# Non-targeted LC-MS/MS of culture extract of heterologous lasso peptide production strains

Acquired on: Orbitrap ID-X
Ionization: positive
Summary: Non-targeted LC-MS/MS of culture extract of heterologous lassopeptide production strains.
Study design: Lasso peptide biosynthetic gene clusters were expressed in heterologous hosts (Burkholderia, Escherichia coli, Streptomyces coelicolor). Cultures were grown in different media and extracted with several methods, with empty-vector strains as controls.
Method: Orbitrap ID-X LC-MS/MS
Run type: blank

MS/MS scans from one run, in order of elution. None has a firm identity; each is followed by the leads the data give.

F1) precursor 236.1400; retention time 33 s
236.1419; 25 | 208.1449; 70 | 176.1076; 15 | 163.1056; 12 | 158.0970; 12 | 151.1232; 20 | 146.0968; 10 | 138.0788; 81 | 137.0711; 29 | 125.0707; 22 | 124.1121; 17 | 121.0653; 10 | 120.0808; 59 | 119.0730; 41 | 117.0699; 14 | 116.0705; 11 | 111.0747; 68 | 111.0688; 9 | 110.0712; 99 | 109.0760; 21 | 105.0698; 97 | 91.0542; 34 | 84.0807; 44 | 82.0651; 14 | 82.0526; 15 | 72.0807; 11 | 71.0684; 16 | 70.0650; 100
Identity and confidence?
Formula candidates: C12H18N3O2+ (score 0.36, explains 87%). Neutral losses: CO to 208.1449. Fragments with one fitting formula: 151.1232 C9H15N2+, 146.0968 C10H12N+, 137.0711 C7H9N2O+, 125.0707 C6H9N2O+, 124.1121 C8H14N+, 121.0653 C8H9O+, 120.0808 C8H10N+, 117.0699 C9H9+, 116.0705 C5H10NO2+, 110.0712 C5H8N3+, 109.0760 C6H9N2+, 105.0698 C8H9+, 91.0542 C7H7+, 84.0807 C5H10N+, 82.0651 C5H8N+, 72.0807 C4H10N+, 70.0650 C4H8N+.

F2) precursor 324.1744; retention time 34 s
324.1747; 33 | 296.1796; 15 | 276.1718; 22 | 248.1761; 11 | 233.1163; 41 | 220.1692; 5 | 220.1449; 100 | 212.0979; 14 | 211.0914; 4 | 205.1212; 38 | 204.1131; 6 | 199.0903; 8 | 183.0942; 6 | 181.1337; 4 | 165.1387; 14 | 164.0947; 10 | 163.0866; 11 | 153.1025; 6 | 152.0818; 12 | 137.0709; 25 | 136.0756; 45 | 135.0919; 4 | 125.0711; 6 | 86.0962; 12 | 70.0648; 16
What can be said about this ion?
Formula candidates: C16H26N3O2S+ (score 0.42, explains 92%). Neutral losses: CO to 296.1796. Fragments with one fitting formula: 165.1387 C10H17N2+, 153.1025 C8H13N2O+, 152.0818 C7H10N3O+, 137.0709 C7H9N2O+, 136.0756 C8H10NO+, 125.0711 C6H9N2O+, 86.0962 C5H12N+, 70.0648 C4H8N+.

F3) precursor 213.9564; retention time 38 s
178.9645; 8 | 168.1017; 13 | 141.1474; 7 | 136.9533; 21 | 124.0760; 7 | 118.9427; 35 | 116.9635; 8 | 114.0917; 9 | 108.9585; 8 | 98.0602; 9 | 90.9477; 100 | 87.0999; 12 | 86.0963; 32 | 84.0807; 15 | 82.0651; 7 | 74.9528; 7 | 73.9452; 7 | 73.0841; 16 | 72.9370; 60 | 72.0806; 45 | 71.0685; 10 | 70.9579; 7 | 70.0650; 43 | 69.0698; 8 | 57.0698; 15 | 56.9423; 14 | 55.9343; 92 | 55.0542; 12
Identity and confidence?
Reads as iron adduct ion (FeC6H6O5+). Confidence 0.88.
